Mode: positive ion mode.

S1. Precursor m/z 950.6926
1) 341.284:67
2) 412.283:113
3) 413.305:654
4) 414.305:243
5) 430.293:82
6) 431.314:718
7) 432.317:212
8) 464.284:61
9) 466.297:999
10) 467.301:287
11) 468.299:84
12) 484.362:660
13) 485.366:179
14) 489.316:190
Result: Ion formula probably C54H96NO12+. Another ion of the same compound would help confirm this. (p = 0.89). Retention time: 315 s.
Assigned peaks: m/z 341.284 C24H37O+; m/z 412.283 C26H38NO3+; m/z 413.305 C27H41O3+; m/z 430.293 C26H40NO4+; m/z 431.314 C27H43O4+; m/z 464.284 C22H42NO9+; m/z 484.362 C27H50NO6+

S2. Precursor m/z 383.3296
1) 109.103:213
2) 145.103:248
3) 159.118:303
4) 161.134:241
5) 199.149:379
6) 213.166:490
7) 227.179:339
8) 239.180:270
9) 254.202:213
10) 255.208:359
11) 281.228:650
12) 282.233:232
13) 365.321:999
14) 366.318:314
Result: C27H43O+; most likely C27H46O3 as [M+H-2H2O]+. No structure assigned. (p = 0.79). Retention time: 318 s.
Assigned peaks: m/z 159.118 C12H15+; m/z 199.149 C15H19+ (loss of C12H24O); m/z 227.179 C17H23+ (loss of C10H20O); m/z 239.180 C18H23+ (loss of C9H20O); m/z 281.228 C21H29+ (loss of C6H14O); m/z 365.321 C27H41+ (loss of H2O)
Structure candidates for C27H46O3 [M+H-2H2O]+, most likely first: CC(C)=CCCC(C)C1CCC2C3C(O)CC4CC(O)CCC4(C)C3CC(O)C12C, p=0.11; not listed, p=0.89

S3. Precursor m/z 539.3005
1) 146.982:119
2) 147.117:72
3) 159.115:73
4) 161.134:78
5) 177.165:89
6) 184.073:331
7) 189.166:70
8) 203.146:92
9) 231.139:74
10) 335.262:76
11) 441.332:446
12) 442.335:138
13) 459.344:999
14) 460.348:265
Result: Mass differences fit SO3 to 459.344. Low-mass fragments fit 147.117 C11H15+. No formula scored well. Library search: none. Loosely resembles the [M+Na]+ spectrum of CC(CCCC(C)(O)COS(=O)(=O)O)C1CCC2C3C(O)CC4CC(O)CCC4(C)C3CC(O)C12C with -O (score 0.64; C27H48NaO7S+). Retention time: 326 s.

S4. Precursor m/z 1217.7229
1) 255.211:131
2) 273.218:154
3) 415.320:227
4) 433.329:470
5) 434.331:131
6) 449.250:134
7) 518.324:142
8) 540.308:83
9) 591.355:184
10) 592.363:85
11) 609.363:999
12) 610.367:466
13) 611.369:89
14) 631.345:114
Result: Ion formula probably C66H105O20+. Another ion of the same compound would help confirm this. Much of the strong signal is not assigned to this ion. Retention time: 331 s.

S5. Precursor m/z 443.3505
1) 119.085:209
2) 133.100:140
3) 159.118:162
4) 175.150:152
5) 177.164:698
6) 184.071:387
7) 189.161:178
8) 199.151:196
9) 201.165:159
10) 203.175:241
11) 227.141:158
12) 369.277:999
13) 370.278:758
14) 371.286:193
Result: Low-mass fragments fit 159.118 C12H15+. No formula scored well. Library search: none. Retention time: 337 s.

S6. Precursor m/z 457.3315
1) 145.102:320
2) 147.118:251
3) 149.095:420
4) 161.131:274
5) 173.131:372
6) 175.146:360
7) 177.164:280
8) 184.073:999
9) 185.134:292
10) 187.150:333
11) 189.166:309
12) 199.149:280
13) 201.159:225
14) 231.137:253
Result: Low-mass fragments fit 145.102 C11H13+. No formula scored well. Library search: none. Retention time: 368 s.

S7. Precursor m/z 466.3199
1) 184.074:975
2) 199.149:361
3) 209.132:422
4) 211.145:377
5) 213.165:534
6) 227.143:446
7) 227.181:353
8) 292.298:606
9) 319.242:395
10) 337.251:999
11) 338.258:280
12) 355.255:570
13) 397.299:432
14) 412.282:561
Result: No formula scored well. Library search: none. Retention time: 370 s.

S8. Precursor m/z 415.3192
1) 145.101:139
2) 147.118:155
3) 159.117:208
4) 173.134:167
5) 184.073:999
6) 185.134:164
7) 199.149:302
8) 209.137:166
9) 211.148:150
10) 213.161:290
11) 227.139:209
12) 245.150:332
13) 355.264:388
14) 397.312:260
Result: Mass differences fit H2O to 397.312. Low-mass fragments fit 159.117 C12H15+, 147.118 C11H15+, 145.101 C11H13+. No formula scored well. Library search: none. Retention time: 371 s.

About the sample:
Source given for the study: animalia
MS platform: maXis
Preparation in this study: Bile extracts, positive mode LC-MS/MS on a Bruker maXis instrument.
Method: positive mode LC-MS/MS, maXis
Material: bile
Study: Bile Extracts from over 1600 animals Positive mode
Tags: Bile Acids, Animals, Bile Salts
